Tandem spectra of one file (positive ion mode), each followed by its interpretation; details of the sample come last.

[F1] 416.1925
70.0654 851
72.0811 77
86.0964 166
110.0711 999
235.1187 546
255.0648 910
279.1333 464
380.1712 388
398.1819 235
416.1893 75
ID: [M+H]+ of C20H25N5O5; probably NC(Cc1cnc[nH]1)C(=O)N1CCCC1C(=O)NC(Cc1ccc(O)cc1)C(=O)O or a near isomer. (p = 0.73). Elutes at 2.7 min.
Annotated peaks: 416.1893: precursor; 398.1819: C20H24N5O4+ (loss of H2O); 380.1712: C20H22N5O3+ (loss of 2 H2O); 279.1333: C14H19N2O4+ (loss of C6H7N3O); 255.0648: C15H11O4+ (loss of C5H15N5O); 235.1187: C11H15N4O2+ (loss of C9H11NO3); 110.0711: C5H8N3+; 86.0964: C5H12N+; 72.0811: C4H10N+; 70.0654: C4H8N+
Candidates for C20H25N5O5 [M+H]+, with the chance of each: NC(Cc1cnc[nH]1)C(=O)N1CCCC1C(=O)NC(Cc1ccc(O)cc1)C(=O)O (0.73); O=C(O)C(Cc1ccc(O)cc1)NC(=O)C(Cc1cnc[nH]1)NC(=O)C1CCCN1 (0.04); other (0.23)

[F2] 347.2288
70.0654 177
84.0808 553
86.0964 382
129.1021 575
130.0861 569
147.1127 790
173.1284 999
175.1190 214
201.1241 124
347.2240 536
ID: Tentative formulas, best first: C15H31N4O5+ (score 0.71, explains 93%). Top candidate: [M+H]+ of C15H30N4O5. If C15H31N4O5+: main product ions: 201.1241 C9H17N2O3+, 175.1190 C6H15N4O2+, 173.1284 C8H17N2O2+, 147.1127 C6H15N2O2+, 130.0861 C6H12NO2+, 129.1021 C6H13N2O+, 86.0964 C5H12N+, 84.0808 C5H10N+, 70.0654 C4H8N+. Elutes at 2.6 min.

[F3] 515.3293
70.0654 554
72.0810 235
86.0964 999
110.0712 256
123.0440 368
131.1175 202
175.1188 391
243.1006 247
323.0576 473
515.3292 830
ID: Small ions: 131.1175 C6H15N2O+, 123.0440 C7H7O2+, 110.0712 C5H8N3+, 86.0964 C5H12N+, 72.0810 C4H10N+, 70.0654 C4H8N+. Often a marker: 110.0712 (histidine immonium), 86.0964 (leucine or isoleucine immonium), 70.0654 (proline immonium); isomers are possible. Elutes at 2.8 min.

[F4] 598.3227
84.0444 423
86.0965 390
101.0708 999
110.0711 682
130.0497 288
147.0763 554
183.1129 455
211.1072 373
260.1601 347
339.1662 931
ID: Tentative formulas, best first: C31H44N5O7+ (score 0.11, explains 100%). Small ions: 147.0763 C5H11N2O3+, 130.0497 C5H8NO3+, 110.0711 C5H8N3+, 101.0708 C4H9N2O+, 86.0965 C5H12N+, 84.0444 C4H6NO+. Often a marker: 110.0711 (histidine immonium), 86.0965 (leucine or isoleucine immonium), 84.0444 (glutamate or glutamine fragment); isomers are possible. Elutes at 2.6 min.

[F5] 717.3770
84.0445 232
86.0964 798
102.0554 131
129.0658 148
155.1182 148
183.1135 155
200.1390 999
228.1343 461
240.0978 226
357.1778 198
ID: Small ions: 155.1182 C8H15N2O+, 129.0658 C5H9N2O2+, 102.0554 C4H8NO2+, 86.0964 C5H12N+, 84.0445 C4H6NO+. Often a marker: 86.0964 (leucine or isoleucine immonium), 84.0445 (glutamate or glutamine fragment); isomers are possible. Elutes at 2.8 min.

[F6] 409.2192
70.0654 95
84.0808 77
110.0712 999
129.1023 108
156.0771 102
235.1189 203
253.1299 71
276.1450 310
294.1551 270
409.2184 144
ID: C18H29N6O5+; most likely C18H28N6O5 as [M+H]+. No structure assigned. (p = 0.75). Elutes at 2.7 min.
Annotated peaks: 409.2184: precursor; 294.1551: C13H20N5O3+ (loss of C5H9NO2); 276.1450: C13H18N5O2+ (loss of C5H11NO3); 253.1299: C11H17N4O3+ (loss of C7H12N2O2); 235.1189: C11H15N4O2+ (loss of C7H14N2O3); 156.0771: C6H10N3O2+; 129.1023: C6H13N2O+; 110.0712: C5H8N3+; 84.0808: C5H10N+; 70.0654: C4H8N+
Candidates for C18H28N6O5 [M+H]+, with the chance of each: CC(C)C(NC(=O)CN)C(=O)NC(Cc1cnc[nH]1)C(=O)N1CCCC1C(=O)O (in silico) (0.06); NCCCCC(NC=O)C(=O)NC(Cc1cnc[nH]1)C(=O)N1CCCC1C(=O)O (in silico) (0.03); CCC(NC(=O)C(C)N)C(=O)NC(Cc1cnc[nH]1)C(=O)N1CCCC1C(=O)O (in silico) (0.03); other (0.88)

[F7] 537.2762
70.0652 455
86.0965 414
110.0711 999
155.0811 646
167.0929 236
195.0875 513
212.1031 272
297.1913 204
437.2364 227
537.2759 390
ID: Tentative formulas, best first: C22H41N4O11+ (score 0.18, explains 97%). Small ions: 155.0811 C7H11N2O2+, 110.0711 C5H8N3+, 86.0965 C5H12N+, 70.0652 C4H8N+. Often a marker: 110.0711 (histidine immonium), 86.0965 (leucine or isoleucine immonium), 70.0652 (proline immonium); isomers are possible. Elutes at 2.8 min.

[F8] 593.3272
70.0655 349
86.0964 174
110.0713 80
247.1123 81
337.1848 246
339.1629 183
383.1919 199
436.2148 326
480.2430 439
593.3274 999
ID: C26H46N6NaO8+; most likely C26H46N6O8 as [M+Na]+. No structure assigned. Another ion of the same compound would help confirm this. (p = 0.72). Elutes at 2.9 min.
Annotated peaks: 593.3274: precursor; 436.2148: C18H31N5NaO6+ (loss of C8H15NO2); 383.1919: C17H27N4O6+; 110.0713: C5H8N3+; 86.0964: C5H12N+; 70.0655: C4H8N+

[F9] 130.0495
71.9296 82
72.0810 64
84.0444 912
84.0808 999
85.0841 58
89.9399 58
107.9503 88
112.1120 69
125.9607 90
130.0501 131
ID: [M+H]+ of C5H7NO3; best candidate, uncertain: Pyroglutamic acid, O=C1CCC(C(=O)O)N1. Elutes at 2.7 min.

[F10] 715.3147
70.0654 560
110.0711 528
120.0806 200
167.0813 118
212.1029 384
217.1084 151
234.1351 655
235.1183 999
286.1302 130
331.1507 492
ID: Tentative formulas, best first: C39H47N4O7S+ (score 0.09, explains 92%). Small ions: 167.0813 C8H11N2O2+, 120.0806 C8H10N+, 110.0711 C5H8N3+, 70.0654 C4H8N+. Often a marker: 120.0806 (phenylalanine immonium), 110.0711 (histidine immonium), 70.0654 (proline immonium); isomers are possible. Elutes at 2.8 min.

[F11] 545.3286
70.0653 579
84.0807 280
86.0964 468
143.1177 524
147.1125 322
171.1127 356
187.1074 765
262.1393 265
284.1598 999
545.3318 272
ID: Tentative composition C24H45N6O8+. (p = 0.69). Elutes at 2.8 min.
Annotated peaks: 545.3318: precursor; 284.1598: C13H22N3O4+; 262.1393: C10H20N3O5+; 187.1074: C8H15N2O3+; 171.1127: C8H15N2O2+; 147.1125: C6H15N2O2+; 143.1177: C7H15N2O+; 86.0964: C5H12N+; 84.0807: C5H10N+; 70.0653: C4H8N+

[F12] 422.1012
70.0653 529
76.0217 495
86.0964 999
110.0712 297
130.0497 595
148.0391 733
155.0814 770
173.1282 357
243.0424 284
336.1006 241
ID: Tentative formulas, best first: C18H20N3O7S+ (score 0.72, explains 92%). Top candidate: [M+H]+ of C18H19N3O7S. If C18H20N3O7S+: fragments: 336.1006 C15H18N3O4S+, 155.0814 C7H11N2O2+, 148.0391 C8H6NO2+, 130.0497 C5H8NO3+, 110.0712 C5H8N3+, 86.0964 C5H12N+, 76.0217 C2H6NS+, 70.0653 C4H8N+. Losses from the precursor: C3H2O3 to 336.1006. Elutes at 2.7 min.

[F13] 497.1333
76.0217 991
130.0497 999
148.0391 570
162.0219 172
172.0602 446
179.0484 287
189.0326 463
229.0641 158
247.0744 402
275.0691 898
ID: C20H25N4O9S+; most likely C20H24N4O9S as [M+H]+. No structure assigned. Likely class: Carboxylic acids and derivatives. (p = 0.80). Elutes at 2.7 min.
Annotated peaks: 172.0602: C7H10NO4+; 162.0219: C5H8NO3S+; 148.0391: C8H6NO2+; 130.0497: C5H8NO3+; 76.0217: C2H6NS+

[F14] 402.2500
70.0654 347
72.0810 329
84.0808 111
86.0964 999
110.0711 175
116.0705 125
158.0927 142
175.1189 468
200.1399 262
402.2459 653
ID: Tentative formulas, best first: C21H32N5O3+ (score 0.80, explains 97%). Top candidate: [M+H]+ of C21H31N5O3. If C21H32N5O3+: peaks explained: 200.1399 C9H18N3O2+, 175.1189 C6H15N4O2+, 158.0927 C6H12N3O2+, 116.0705 C5H10NO2+, 110.0711 C5H8N3+, 86.0964 C5H12N+, 84.0808 C5H10N+, 72.0810 C4H10N+, 70.0654 C4H8N+. Elutes at 2.7 min.

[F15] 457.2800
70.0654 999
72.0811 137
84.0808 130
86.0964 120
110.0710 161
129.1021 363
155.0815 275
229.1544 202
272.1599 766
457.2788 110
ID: C25H37N4O4+; most likely C25H36N4O4 as [M+H]+. No structure assigned. (p = 0.71). Elutes at 2.7 min.
Annotated peaks: 457.2788: precursor; 272.1599: C12H22N3O4+ (loss of C13H15N); 229.1544: C11H21N2O3+; 155.0815: C7H11N2O2+; 129.1021: C6H13N2O+; 110.0710: C5H8N3+; 86.0964: C5H12N+; 84.0808: C5H10N+; 72.0811: C4H10N+; 70.0654: C4H8N+

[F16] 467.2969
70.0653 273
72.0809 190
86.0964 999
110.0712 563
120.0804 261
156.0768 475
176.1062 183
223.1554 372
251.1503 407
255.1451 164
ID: Tentative composition C22H39N6O5+. (p = 0.52). Elutes at 2.9 min.
Annotated peaks: 255.1451: C11H19N4O3+; 251.1503: C12H19N4O2+; 223.1554: C11H19N4O+; 176.1062: C11H14NO+; 156.0768: C6H10N3O2+; 120.0804: C8H10N+; 110.0712: C5H8N3+; 86.0964: C5H12N+; 72.0809: C4H10N+; 70.0653: C4H8N+

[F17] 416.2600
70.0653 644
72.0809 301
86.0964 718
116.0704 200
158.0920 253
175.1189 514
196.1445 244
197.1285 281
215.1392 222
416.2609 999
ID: Tentative composition C17H34N7O5+. (p = 0.66). Elutes at 2.6 min.
Annotated peaks: 416.2609: precursor; 215.1392: C10H19N2O3+; 197.1285: C10H17N2O2+; 196.1445: C10H18N3O+; 175.1189: C6H15N4O2+; 158.0920: C6H12N3O2+; 116.0704: C5H10NO2+; 86.0964: C5H12N+; 72.0809: C4H10N+; 70.0653: C4H8N+

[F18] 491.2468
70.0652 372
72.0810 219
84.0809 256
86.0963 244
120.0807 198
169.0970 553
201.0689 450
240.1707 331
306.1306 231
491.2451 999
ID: Small ions: 169.0970 C8H13N2O2+, 120.0807 C8H10N+, 86.0963 C5H12N+, 84.0809 C5H10N+, 72.0810 C4H10N+, 70.0652 C4H8N+. Often a marker: 120.0807 (phenylalanine immonium), 86.0963 (leucine or isoleucine immonium), 84.0809 (lysine or pipecolate immonium); isomers are possible. Elutes at 2.6 min.

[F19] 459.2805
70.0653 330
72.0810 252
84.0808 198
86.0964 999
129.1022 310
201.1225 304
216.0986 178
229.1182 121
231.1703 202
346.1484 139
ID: Tentative composition C21H39N4O7+. (p = 0.70). Elutes at 2.8 min.
Annotated peaks: 346.1484: C13H22N4O7+•; 231.1703: C11H23N2O3+; 229.1182: C10H17N2O4+; 201.1225: C9H17N2O3+; 129.1022: C6H13N2O+; 86.0964: C5H12N+; 84.0808: C5H10N+; 72.0810: C4H10N+; 70.0653: C4H8N+

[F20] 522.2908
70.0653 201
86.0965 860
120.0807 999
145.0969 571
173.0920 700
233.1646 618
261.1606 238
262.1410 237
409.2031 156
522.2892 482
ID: C23H41N5NaO7+; most likely C23H41N5O7 as [M+Na]+. No structure assigned. Another ion of the same compound would help confirm this. (p = 0.87). Elutes at 2.8 min.
Annotated peaks: 522.2892: precursor; 262.1410: C13H21NNaO3+; 233.1646: C14H21N2O+; 173.0920: C7H13N2O3+; 145.0969: C6H13N2O2+; 120.0807: C8H10N+; 86.0965: C5H12N+; 70.0653: C4H8N+

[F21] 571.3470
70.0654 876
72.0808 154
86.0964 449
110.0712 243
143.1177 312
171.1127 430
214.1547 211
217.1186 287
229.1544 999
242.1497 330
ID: C26H47N6O8+; most likely C26H46N6O8 as [M+H]+. No structure assigned. (p = 0.74). Elutes at 2.9 min.
Annotated peaks: 242.1497: C11H20N3O3+; 229.1544: C11H21N2O3+; 214.1547: C10H20N3O2+; 171.1127: C8H15N2O2+; 143.1177: C7H15N2O+; 110.0712: C5H8N3+; 86.0964: C5H12N+; 72.0808: C4H10N+; 70.0654: C4H8N+

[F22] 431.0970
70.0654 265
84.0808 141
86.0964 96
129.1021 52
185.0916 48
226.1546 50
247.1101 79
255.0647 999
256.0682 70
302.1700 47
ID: Losses from the precursor: C6H8O6 to 255.0647. Small ions: 129.1021 C6H13N2O+, 86.0964 C5H12N+, 84.0808 C5H10N+, 70.0654 C4H8N+. Often a marker: 70.0654 (proline immonium); isomers are possible. Elutes at 2.7 min.

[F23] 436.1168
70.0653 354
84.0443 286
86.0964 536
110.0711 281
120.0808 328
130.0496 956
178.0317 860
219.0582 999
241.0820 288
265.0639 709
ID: Tentative formulas, best first: C19H22N3O7S+ (score 0.81, explains 97%). Top candidate: [M+H]+ of C19H21N3O7S. If C19H22N3O7S+: fragments: 265.0639 C12H13N2O3S+, 241.0820 C10H13N2O5+, 219.0582 C11H11N2OS+, 178.0317 C9H8NOS+, 130.0496 C5H8NO3+, 120.0808 C8H10N+, 110.0711 C5H8N3+, 86.0964 C5H12N+, 84.0443 C4H6NO+, 70.0653 C4H8N+. Elutes at 2.8 min.

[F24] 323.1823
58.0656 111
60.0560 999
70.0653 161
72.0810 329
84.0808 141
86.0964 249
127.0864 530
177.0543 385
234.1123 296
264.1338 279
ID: Tentative formulas, best first: C14H23N6O3+ (score 0.22, explains 87%). Small ions: 127.0864 C6H11N2O+, 86.0964 C5H12N+, 84.0808 C5H10N+, 72.0810 C4H10N+, 70.0653 C4H8N+, 58.0656 C3H8N+. Often a marker: 86.0964 (leucine or isoleucine immonium), 70.0653 (proline immonium); isomers are possible. Elutes at 2.8 min.

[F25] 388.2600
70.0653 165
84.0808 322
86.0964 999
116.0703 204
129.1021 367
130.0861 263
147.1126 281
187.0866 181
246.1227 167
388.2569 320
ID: Small ions: 147.1126 C6H15N2O2+, 130.0861 C6H12NO2+, 129.1021 C6H13N2O+, 116.0703 C5H10NO2+, 86.0964 C5H12N+, 84.0808 C5H10N+, 70.0653 C4H8N+. Often a marker: 86.0964 (leucine or isoleucine immonium), 84.0808 (lysine or pipecolate immonium), 70.0653 (proline immonium); isomers are possible. Elutes at 2.7 min.

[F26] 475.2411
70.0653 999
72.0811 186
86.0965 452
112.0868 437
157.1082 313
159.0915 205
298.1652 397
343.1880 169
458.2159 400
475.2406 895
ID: Tentative formulas, best first: C20H35N4O9+ (score 0.31, explains 93%). Losses from the precursor: NH3 to 458.2159. Small ions: 159.0915 C10H11N2+, 157.1082 C6H13N4O+, 112.0868 C5H10N3+, 86.0965 C5H12N+, 72.0811 C4H10N+, 70.0653 C4H8N+. Often a marker: 159.0915 (tryptophan immonium), 86.0965 (leucine or isoleucine immonium), 70.0653 (proline immonium); isomers are possible. Elutes at 2.9 min.

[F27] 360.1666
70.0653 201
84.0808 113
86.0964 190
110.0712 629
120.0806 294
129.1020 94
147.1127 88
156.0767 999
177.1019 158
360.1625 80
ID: Tentative composition C17H22N5O4+. (p = 0.63). Elutes at 2.7 min.
Annotated peaks: 360.1625: precursor; 177.1019: C10H13N2O+ (loss of C7H9N3O3); 156.0767: C6H10N3O2+; 147.1127: C6H15N2O2+; 129.1020: C6H13N2O+; 120.0806: C8H10N+; 110.0712: C5H8N3+; 86.0964: C5H12N+; 84.0808: C5H10N+; 70.0653: C4H8N+
Candidates for C17H21N5O4 [M+H]+, with the chance of each: NCC(=O)NC(Cc1ccccc1)C(=O)NC(Cc1cnc[nH]1)C(=O)O (0.16); CC(=O)Nc1ccc(CC(N)C(=O)NC(Cc2cnc[nH]2)C(=O)O)cc1 (in silico) (0.09); NC(Cc1ccccc1)C(=O)NCC(=O)NC(Cc1cnc[nH]1)C(=O)O (0.07); other (0.68)

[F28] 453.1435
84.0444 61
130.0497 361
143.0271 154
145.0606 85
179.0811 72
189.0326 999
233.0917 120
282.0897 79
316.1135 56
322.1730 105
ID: C19H25N4O7S+; most likely C19H24N4O7S as [M+H]+. No structure assigned. (p = 0.73). Elutes at 2.7 min.
Annotated peaks: 316.1135: C12H18N3O7+ (loss of C7H7NS); 282.0897: C12H16N3O3S+ (loss of C7H9NO4); 233.0917: C12H13N2O3+; 179.0811: C9H11N2O2+; 145.0606: C5H9N2O3+; 143.0271: C5H7N2OS+; 130.0497: C5H8NO3+; 84.0444: C4H6NO+
Candidates for C19H24N4O7S [M+H]+, with the chance of each: CC(=O)NC(CCC(=O)NC(CSC=Nc1ccccc1)C(=O)NCC(=O)O)C(=O)O (in silico) (0.18); other (0.82)

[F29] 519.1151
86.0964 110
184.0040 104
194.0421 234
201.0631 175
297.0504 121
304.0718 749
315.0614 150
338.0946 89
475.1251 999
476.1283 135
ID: C20H24N4NaO9S+; most likely C20H24N4O9S as [M+Na]+. No structure assigned. Another ion of the same compound would help confirm this. (p = 0.75). Elutes at 2.7 min.
Annotated peaks: 475.1251: C19H24N4NaO7S+ (loss of CO2); 201.0631: C9H10N2NaO2+; 194.0421: C7H9NNaO4+; 184.0040: C5H7NNaO3S+; 86.0964: C5H12N+

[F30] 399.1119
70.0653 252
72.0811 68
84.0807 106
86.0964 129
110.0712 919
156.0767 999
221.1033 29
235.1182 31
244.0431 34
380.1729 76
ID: Tentative formulas, best first: C19H19N4O4S+ (score 0.50, explains 85%). Small ions: 156.0767 C6H10N3O2+, 110.0712 C5H8N3+, 86.0964 C5H12N+, 84.0807 C5H10N+, 72.0811 C4H10N+, 70.0653 C4H8N+. Often a marker: 110.0712 (histidine immonium), 70.0653 (proline immonium); isomers are possible. Elutes at 2.7 min.

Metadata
Organism: Mus musculus
Mass spectrometer: Q Exactive
Study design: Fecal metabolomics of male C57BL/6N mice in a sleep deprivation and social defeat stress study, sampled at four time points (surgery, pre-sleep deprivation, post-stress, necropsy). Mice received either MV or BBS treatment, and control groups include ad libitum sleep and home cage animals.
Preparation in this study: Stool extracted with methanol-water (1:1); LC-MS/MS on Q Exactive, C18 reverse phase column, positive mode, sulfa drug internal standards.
Sleep: sleep deprivation
Strain: C57BL/6N
Extract: methanol-water (1:1)
Method: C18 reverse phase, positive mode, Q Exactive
Treatment: MV
Time: necropsy
Latitude and longitude as deposited: 42.06 N, 87.67 W
Material: stool
Data set: ONR Primary - Stool
Keywords: sleep, GNPS, ONR, Stool, Metabolomics
